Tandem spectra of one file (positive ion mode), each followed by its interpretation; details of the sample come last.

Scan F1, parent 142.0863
Masse 72.937, Int. 134
Masse 79.018, Int. 207 "C5H3O+ (C2H9NO lost)"
Masse 97.065, Int. 384 "C6H9O+ (CH3NO lost)"
Masse 98.060, Int. 185 "C5H8NO+ (C2H4O lost)"
Masse 113.964, Int. 339
Masse 120.023, Int. 198
Masse 124.076, Int. 252 "C7H10NO+ (H2O lost)"
Masse 125.023, Int. 196
Masse 131.974, Int. 212
Masse 142.086, Int. 999 "precursor"
-> Likely formula C7H11NO2 ([M+H]+, ion C7H12NO2+). Estimated probability 0.75. Retention time: 26 s.

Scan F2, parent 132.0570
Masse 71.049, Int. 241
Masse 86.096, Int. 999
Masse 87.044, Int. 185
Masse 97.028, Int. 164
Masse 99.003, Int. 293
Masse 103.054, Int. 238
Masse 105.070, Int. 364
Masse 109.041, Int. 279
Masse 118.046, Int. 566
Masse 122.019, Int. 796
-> By mass alone: 103.054 C8H7+. No confident formula. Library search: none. Retention time: 46 s.

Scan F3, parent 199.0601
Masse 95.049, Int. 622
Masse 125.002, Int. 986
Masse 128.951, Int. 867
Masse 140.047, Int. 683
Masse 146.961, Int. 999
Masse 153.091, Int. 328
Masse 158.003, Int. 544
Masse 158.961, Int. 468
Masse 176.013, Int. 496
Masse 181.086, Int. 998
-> Likely formula C9H10O5 ([M+H]+, ion C9H11O5+). Some main peaks are unassigned, so the spectrum may be mixed. Retention time: 51 s.

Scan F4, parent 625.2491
Masse 151.039, Int. 46 "C8H7O3+"
Masse 155.070, Int. 39
Masse 181.049, Int. 999 "C9H9O4+"
Masse 182.053, Int. 54
Masse 184.073, Int. 44
Masse 199.060, Int. 71 "C9H11O5+"
Masse 247.132, Int. 36
Masse 265.143, Int. 140 "C15H21O4+"
Masse 325.091, Int. 36
Masse 343.102, Int. 60 "C15H19O9+"
-> [M+H]+ of C30H40O14; a weak lead is COc1cc(C(=O)OCC2OC(OC3CC4(C)COC(C)(C3)C4(O)C=CC(C)=CC(=O)O)C(O)C(O)C2O)cc(OC)c1O or something close to it. Estimated probability 0.64. Retention time: 225 s.
Candidates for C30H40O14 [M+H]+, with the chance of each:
  COc1cc(C(=O)OCC2OC(OC3CC4(C)COC(C)(C3)C4(O)C=CC(C)=CC(=O)O)C(O)C(O)C2O)cc(OC)c1O 64%
  not listed 36%

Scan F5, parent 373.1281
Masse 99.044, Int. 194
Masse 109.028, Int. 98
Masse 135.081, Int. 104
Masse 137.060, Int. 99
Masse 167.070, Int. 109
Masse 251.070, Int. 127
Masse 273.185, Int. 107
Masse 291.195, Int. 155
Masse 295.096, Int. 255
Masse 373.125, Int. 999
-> By mass alone: 137.060 C8H9O2+, 135.081 C9H11O+, 109.028 C6H5O2+, 99.044 C5H7O2+. No confident formula. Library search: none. Retention time: 239 s.

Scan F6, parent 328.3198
Masse 57.070, Int. 169 "C4H9+"
Masse 69.070, Int. 138 "C5H9+"
Masse 71.086, Int. 173 "C5H11+"
Masse 76.039, Int. 186 "C2H6NO2+"
Masse 81.070, Int. 143 "C6H9+"
Masse 83.085, Int. 138 "C6H11+"
Masse 95.085, Int. 177 "C7H11+"
Masse 97.101, Int. 127 "C7H13+"
Masse 104.071, Int. 200 "C4H10NO2+"
Masse 328.321, Int. 999 "precursor"
-> Likely formula C20H41NO2 ([M+H]+, ion C20H42NO2+). Estimated probability 0.73. Retention time: 406 s.

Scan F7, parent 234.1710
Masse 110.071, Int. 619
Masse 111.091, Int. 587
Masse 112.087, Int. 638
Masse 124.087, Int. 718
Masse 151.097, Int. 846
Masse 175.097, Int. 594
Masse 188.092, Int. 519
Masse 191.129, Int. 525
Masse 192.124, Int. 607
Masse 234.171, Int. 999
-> Mass differences fit C3H6 to 192.124, C3H9N to 175.097. Candidate ion formulas, none certain: C12H20N5+ 0.86. Under C12H20N5+: peaks explained: 192.124 C9H14N5+, 191.129 C10H15N4+, 175.097 C9H11N4+, 151.097 C7H11N4+, 124.087 C6H10N3+, 112.087 C5H10N3+, 111.091 C6H11N2+, 110.071 C5H8N3+. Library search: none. Retention time: 650 s.

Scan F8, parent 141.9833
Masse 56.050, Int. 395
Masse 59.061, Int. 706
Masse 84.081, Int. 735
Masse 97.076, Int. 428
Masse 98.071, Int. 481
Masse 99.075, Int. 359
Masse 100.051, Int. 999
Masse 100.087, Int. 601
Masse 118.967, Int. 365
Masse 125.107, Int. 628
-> No confident formula. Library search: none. Retention time: 709 s.

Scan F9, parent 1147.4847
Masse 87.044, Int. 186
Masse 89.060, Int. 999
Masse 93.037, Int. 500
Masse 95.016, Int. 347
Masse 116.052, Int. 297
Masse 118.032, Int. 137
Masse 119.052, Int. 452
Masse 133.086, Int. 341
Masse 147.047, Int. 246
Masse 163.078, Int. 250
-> By mass alone: 133.086 C6H13O3+, 89.060 C4H9O2+, 87.044 C4H7O2+. No confident formula. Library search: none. Retention time: 714 s.

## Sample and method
Source given for the study: built environment
Acquired on: Q Exactive
This injection: setting: teaching building; method: C18 positive ESI Q Exactive Plus; surface location: elevator_DoorClose; extract: 50% ethanol; material: metal surface swab
Dataset: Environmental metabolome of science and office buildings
